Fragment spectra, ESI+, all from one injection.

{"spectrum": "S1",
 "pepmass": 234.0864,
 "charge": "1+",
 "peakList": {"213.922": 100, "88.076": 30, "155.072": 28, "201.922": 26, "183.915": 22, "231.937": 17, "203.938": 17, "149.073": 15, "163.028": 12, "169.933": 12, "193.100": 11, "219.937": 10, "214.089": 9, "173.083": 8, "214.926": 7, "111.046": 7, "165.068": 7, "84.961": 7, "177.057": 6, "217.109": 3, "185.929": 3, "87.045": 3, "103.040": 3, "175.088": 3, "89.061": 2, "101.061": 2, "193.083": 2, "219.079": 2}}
Low-mass fragments fit 111.046 C6H7O2+, 88.076 C4H10NO+. No formula scored well. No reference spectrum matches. Eluted at 66 s.

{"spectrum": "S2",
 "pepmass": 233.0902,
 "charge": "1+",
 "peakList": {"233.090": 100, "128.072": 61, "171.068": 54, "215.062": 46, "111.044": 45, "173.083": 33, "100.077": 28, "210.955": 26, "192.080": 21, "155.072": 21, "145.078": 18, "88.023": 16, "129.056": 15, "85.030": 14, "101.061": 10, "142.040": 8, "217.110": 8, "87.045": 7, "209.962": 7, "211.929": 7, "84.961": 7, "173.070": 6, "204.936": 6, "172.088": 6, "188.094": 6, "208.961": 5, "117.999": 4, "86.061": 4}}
Losses from the precursor: C2H4O2 to 173.070. Low-mass fragments fit 100.077 C5H10NO+, 87.045 C4H7O2+, 86.061 C4H8NO+, 85.030 C4H5O2+. No formula scored well. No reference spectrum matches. Eluted at 48 s.

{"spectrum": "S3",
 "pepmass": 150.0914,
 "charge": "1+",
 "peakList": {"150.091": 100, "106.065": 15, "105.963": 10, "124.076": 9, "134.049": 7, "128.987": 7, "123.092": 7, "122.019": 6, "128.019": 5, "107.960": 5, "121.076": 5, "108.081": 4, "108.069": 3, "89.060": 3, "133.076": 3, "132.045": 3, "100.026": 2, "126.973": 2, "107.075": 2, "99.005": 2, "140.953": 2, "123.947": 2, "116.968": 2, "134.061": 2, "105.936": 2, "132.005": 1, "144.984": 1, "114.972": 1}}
C9H12NO+; most likely C9H11NO as [M+H]+. No structure assigned. Eluted at 30 s.

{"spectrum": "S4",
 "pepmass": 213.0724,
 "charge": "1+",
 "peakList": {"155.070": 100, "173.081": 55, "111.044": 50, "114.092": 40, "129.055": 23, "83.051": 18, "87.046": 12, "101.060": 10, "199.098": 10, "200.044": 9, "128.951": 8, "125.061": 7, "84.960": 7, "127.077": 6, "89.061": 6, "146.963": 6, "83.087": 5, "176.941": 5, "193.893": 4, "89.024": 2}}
Tentative composition C8H14NaO5+. Confidence 0.66. Eluted at 25 s.
Assigned peaks: 173.081: C8H13O4+; 129.055: C6H9O3+; 127.077: C7H11O2+; 125.061: C7H9O2+; 111.044: C6H7O2+; 101.060: C5H9O2+; 89.061: C4H9O2+; 87.046: C4H7O2+; 83.087: C6H11+; 83.051: C5H7O+
Chance of each structure for C8H14O5 [M+Na]+: 0.38 6-(2-hydroxyethoxy)-6-oxohexanoic acid, O=C(O)CCCCC(=O)OCCO; 0.04 2-hydroxyethyl 3-(2-hydroxyethoxy)-2-methylprop-2-enoate, CC(=COCCO)C(=O)OCCO; 0.58 other

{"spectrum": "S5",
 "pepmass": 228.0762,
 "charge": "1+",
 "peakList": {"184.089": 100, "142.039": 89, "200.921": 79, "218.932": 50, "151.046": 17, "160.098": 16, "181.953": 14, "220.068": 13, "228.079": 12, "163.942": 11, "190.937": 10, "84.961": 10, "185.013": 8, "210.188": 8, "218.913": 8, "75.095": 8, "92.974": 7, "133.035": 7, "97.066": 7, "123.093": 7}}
Low-mass fragments fit 97.066 C6H9O+. No formula scored well. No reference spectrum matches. Eluted at 52 s.

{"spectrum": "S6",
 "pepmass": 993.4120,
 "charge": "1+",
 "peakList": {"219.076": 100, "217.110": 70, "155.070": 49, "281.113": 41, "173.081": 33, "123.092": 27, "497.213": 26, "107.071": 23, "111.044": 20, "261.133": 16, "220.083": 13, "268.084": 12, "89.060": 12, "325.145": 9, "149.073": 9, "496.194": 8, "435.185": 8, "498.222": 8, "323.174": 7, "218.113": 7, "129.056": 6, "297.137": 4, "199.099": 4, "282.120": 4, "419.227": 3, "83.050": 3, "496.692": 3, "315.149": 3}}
Low-mass fragments fit 123.092 C7H11N2+, 107.071 C4H11O3+, 89.060 C4H9O2+. No formula scored well. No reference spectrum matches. Eluted at 241 s.

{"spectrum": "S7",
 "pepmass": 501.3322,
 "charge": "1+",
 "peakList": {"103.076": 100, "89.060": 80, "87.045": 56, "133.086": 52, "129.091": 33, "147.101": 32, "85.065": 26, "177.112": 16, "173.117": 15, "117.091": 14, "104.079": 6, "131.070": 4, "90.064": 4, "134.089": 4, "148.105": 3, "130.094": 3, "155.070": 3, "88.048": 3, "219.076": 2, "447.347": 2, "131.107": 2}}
Low-mass fragments fit 89.060 C4H9O2+, 87.045 C4H7O2+. No formula scored well. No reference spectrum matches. Eluted at 259 s.

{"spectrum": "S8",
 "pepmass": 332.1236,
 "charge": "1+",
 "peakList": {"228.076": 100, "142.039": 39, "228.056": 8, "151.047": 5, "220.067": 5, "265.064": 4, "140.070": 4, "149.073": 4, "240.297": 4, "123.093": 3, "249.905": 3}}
Tentative formulas, best first: C16H18N3O5+ (score 0.21, explains 78%). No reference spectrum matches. Eluted at 44 s.

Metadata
Organism or sample type: Homo sapiens
MS platform: Q Exactive
Preparation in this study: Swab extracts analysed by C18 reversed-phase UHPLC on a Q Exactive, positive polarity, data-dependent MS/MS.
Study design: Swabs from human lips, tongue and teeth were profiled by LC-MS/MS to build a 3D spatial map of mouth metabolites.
Material: mouth swab
Method: C18 RP-UHPLC, Q Exactive, positive mode
Title: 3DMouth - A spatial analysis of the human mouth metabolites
